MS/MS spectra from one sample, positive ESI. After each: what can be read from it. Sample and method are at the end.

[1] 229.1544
58.0651 7% C3H8N+ (C8H13NO3 lost), 59.0729 2%, 60.0807 8% C3H10N+ (C8H11NO3 lost), 68.0493 1%, 70.0651 40% C4H8N+ (C7H13NO3 lost), 96.0806 3% C6H10N+ (C5H11NO3 lost), 98.0598 1%, 114.0547 5% C5H8NO2+ (C6H13NO lost), 114.0911 2% C6H12NO+ (C5H9NO2 lost), 116.0709 1%, 124.0758 3% C7H10NO+ (C4H11NO2 lost), 142.0862 34% C7H12NO2+ (C4H9NO lost), 170.0808 1%, 229.1545 100% C11H21N2O3+ (precursor)
Interpretation: Tentatively Tmap, CC(C(=O)N1CCCC1C(=O)[O-])[N+](C)(C)C (C11H21N2O3, [M]+). Class: Carboxylic acids and derivatives. Confidence 0.70. tR 402 s. Collision energy 50.
Structure candidates for C11H20N2O3 [M]+, most likely first: Tmap, CC(C(=O)N1CCCC1C(=O)[O-])[N+](C)(C)C (70%); none of these (30%)

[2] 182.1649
44.0400 69%, 50.9731 53%, 96.0802 64% C6H10N+ (C4H10N2 lost), 139.1231 100% C8H15N2+ (C2H5N lost)
Interpretation: Likely formula C10H19N3 ([M+H]+, ion C10H20N3+). Confidence 0.72. The spectrum may be mixed. tR 403 s. Collision energy 50.
Structure candidates for C10H19N3 [M+H]+, most likely first: CN1C=CC(N2CCNCC2)CC1 (in silico) (4%); 7-piperazin-1-yl-3,4,5,6-tetrahydro-2H-azepine, C1CCN=C(N2CCNCC2)CC1 (3%); 2-(5-ethyl-1,4-dimethylimidazol-2-yl)-N-methylethanamine, CCc1c(C)nc(CCNC)n1C (3%); none of these (90%)

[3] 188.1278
58.0651 36% C3H8N+ (C6H10O3 lost), 114.0909 26% C6H12NO+ (C3H6O2 lost), 172.9694 5%, 188.1280 100% C9H18NO3+ (precursor)
Interpretation: Likely formula C9H17NO3 ([M+H]+, ion C9H18NO3+). Confidence 0.81. tR 401 s. Collision energy 50.

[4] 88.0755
43.0179 31% C2H3O+ (C2H7N lost), 70.0651 71% C4H8N+ (H2O lost), 76.9611 8%, 88.0756 100% C4H10NO+ (precursor)
Interpretation: Likely formula C4H9NO ([M+H]+, ion C4H10NO+). Confidence 0.83. tR 402 s. Collision energy 50.
Structure candidates for C4H9NO [M+H]+, most likely first: 2-(1-Aziridinyl)ethanol, OCCN1CC1 (17%); none of these (83%)

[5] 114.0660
44.0494 100% C2H6N+ (C2H2N2O lost), 72.0808 18%, 86.0601 11%, 86.0717 8% C3H8N3+ (CO lost), 99.9626 7%, 114.0664 93% C4H8N3O+ (precursor)
Interpretation: Likely Creatinine, CN1CC(=O)NC1=N (C4H7N3O, [M+H]+). Confidence 0.87. tR 400 s. Collision energy 50.
Structure candidates for C4H7N3O [M+H]+, most likely first: Creatinine, CN1CC(=O)NC1=N (87%); none of these (13%)

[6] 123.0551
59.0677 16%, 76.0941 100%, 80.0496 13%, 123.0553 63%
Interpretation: Tentative composition C6H7N2O+. Much of the strong signal is not assigned to this ion. The spectrum may be mixed. tR 403 s. Collision energy 50.

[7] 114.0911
43.0177 9% C2H3O+ (C4H9N lost), 44.0494 100% C2H6N+ (C4H6O lost), 55.9161 7%, 72.0809 28% C4H10N+ (C2H2O lost), 90.1137 10%, 114.0915 30% C6H12NO+ (precursor)
Interpretation: Likely formula C6H11NO ([M+H]+, ion C6H12NO+). Confidence 0.77. The spectrum may be mixed. tR 399 s. Collision energy 50.
Structure candidates, most likely first: 1-(2,3-dimethylaziridin-1-yl)ethanone, CC(=O)N1C(C)C1C as [M+H]+ (28%); 1-(2,2-dimethylaziridin-1-yl)ethanone, CC(=O)N1CC1(C)C as [M+H]+ (9%); Norleucine, CCCCC(N)C(=O)O as [M+H-H2O]+ (5%); none of these (58%)

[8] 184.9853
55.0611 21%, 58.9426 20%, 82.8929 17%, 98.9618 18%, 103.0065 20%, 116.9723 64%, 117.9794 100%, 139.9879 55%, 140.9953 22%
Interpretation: Reads as inorganic or metal-containing ion. Confidence 0.80. tR 403 s. Collision energy 50.

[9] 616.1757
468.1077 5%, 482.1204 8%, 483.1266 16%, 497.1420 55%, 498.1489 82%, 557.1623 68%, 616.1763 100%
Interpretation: Tentative formulas, best first: C28H30N3O13+, score 0.26. tR 402 s. Collision energy 50.

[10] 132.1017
44.0495 9% C2H6N+ (C4H8O2 lost), 69.0698 8% C5H9+ (CH5NO2 lost), 86.0964 100% C5H12N+ (CH2O2 lost), 132.1020 6% C6H14NO2+ (precursor)
Interpretation: Likely Leucine, CC(C)CC(N)C(=O)O or a close isomer (C6H13NO2, [M+H]+). Confidence 0.82. tR 401 s. Collision energy 50.
Structure candidates for C6H13NO2 [M+H]+, most likely first: Leucine, CC(C)CC(N)C(=O)O (82%); none of these (18%)

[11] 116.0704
42.0339 6% C2H4N+ (C3H6O2 lost), 70.0651 100% C4H8N+ (CH2O2 lost), 72.0807 17% C4H10N+ (CO2 lost), 116.0707 30% C5H10NO2+ (precursor)
Interpretation: Likely formula C5H9NO2 ([M+H]+, ion C5H10NO2+). Class: Carboxylic acids and derivatives. Confidence 0.84. tR 400 s. Collision energy 50.
Structure candidates for C5H9NO2 [M+H]+, most likely first: Proline, O=C(O)C1CCCN1 (34%); none of these (66%)

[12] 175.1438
88.0758 21% C4H10NO+ (C4H9NO lost), 109.9893 18%, 175.1440 100% C8H19N2O2+ (precursor)
Interpretation: Ion formula C8H19N2O2+; adduct and structure open. This scan alone may not settle the call. Confidence 0.97. tR 401 s. Collision energy 50.

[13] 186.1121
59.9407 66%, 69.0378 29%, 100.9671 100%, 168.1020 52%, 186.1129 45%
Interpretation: Likely formula C9H15NO3 ([M+H]+, ion C9H16NO3+). Much of the strong signal is not assigned to this ion. The spectrum may be mixed. tR 401 s. Collision energy 50.

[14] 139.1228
42.0338 4% C2H4N+ (C6H11N lost), 58.9652 3%, 70.0652 7% C4H8N+ (C4H7N lost), 92.1102 16%, 98.0965 9% C6H12N+ (C2H3N lost), 111.0917 9% C6H11N2+ (C2H4 lost), 121.0396 6%, 139.1229 100% C8H15N2+ (precursor)
Interpretation: Ion formula C8H15N2+; adduct and structure open. Confidence 0.99. tR 402 s. Collision energy 50.

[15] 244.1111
94.8749 25%, 126.0236 40% C5H6N2S+•, 141.0485 100% C6H9N2S+ (C4H9NO2 lost), 141.1699 21%
Interpretation: Tentative composition C10H18N3O2S+. This scan alone may not settle the call. Confidence 0.70. tR 402 s. Collision energy 50.
Structure candidates for C10H17N3O2S [M+H]+, most likely first: S-methyl-ergothioneine, CSc1ncc(CC(C(=O)[O-])[N+](C)(C)C)[nH]1 (33%); none of these (67%)

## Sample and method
Acquired on: Thermo Orbitrap Exploris 240
Sample: run type: pooled QC; material: Red blood cells; chromatography: HILIC; Atlantis Premier BEH Z-HILIC (100 x 2.1mm, 1.7um)
Study: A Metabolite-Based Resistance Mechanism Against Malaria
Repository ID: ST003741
